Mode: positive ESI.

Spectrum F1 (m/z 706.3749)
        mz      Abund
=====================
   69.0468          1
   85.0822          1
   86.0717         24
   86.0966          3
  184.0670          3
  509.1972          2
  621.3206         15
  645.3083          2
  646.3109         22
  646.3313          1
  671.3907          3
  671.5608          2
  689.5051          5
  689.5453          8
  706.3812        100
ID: By mass alone: 86.0966 C5H12N+. Ranked ion formulas (unconfirmed): C44H52NO7+, score 0.21. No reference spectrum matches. Observed at 4.7 min.

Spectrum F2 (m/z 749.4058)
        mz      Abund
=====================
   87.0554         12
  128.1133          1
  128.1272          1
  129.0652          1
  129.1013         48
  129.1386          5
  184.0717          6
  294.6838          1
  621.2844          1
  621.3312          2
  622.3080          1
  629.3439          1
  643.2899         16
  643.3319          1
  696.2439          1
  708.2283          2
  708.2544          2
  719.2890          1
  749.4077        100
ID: By mass alone: 129.1386 C7H17N2+, 87.0554 C3H7N2O+. No confident formula. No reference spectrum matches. Observed at 4.7 min.

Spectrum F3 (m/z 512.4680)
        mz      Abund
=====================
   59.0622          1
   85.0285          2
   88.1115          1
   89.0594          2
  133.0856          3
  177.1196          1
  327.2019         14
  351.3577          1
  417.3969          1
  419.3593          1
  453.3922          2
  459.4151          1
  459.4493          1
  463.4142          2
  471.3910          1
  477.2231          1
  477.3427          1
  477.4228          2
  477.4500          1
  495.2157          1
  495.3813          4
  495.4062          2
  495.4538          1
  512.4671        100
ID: Tentative composition C31H62NO4+. Observed at 4.9 min.

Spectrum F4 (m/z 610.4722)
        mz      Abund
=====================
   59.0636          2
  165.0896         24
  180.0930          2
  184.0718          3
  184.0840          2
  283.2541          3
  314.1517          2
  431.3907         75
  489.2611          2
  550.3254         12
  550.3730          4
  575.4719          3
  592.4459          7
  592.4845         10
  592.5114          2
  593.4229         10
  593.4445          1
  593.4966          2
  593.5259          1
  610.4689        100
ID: Tentative composition C35H64NO7+. This scan alone may not settle the call. Observed at 5.0 min.

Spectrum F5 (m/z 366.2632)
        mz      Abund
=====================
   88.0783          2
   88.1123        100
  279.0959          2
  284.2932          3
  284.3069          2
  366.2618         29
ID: Tentative composition C21H36NO4+. Observed at 5.0 min.
Peak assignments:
- 88.1123 C5H14N+
- 366.2618 precursor

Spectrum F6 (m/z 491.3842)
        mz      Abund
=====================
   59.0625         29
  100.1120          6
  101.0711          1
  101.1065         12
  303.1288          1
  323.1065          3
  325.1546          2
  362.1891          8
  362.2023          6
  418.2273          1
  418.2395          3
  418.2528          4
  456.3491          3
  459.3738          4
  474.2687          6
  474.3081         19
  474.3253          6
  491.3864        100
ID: By mass alone: 101.1065 C5H13N2+, 100.1120 C6H14N+. No confident formula. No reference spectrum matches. Observed at 5.0 min.

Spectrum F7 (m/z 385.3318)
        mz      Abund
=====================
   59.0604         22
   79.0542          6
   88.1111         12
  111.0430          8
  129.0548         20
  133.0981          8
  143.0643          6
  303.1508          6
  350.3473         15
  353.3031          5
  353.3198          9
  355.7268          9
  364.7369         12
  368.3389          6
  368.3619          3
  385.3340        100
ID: Precursor loses CH4O to 353.3031. By mass alone: 129.0548 C6H9O3+, 88.1111 C5H14N+, 79.0542 C6H7+, 59.0604 C2H7N2+. No confident formula. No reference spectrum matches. Observed at 5.1 min.

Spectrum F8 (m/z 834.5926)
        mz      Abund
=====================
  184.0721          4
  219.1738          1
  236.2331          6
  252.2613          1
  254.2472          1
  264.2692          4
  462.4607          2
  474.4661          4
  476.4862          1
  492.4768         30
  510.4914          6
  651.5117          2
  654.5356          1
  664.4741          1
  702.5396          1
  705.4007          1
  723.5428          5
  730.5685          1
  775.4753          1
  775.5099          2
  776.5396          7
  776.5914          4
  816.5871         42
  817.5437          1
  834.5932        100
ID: Composition C44H84NO13+; not identified further. Observed at 5.2 min.

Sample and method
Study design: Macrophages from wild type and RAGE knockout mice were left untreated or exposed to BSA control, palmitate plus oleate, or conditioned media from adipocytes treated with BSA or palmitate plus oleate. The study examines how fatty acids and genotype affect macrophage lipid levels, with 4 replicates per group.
Method: QTOF positive mode
Run type: pooled QC
Data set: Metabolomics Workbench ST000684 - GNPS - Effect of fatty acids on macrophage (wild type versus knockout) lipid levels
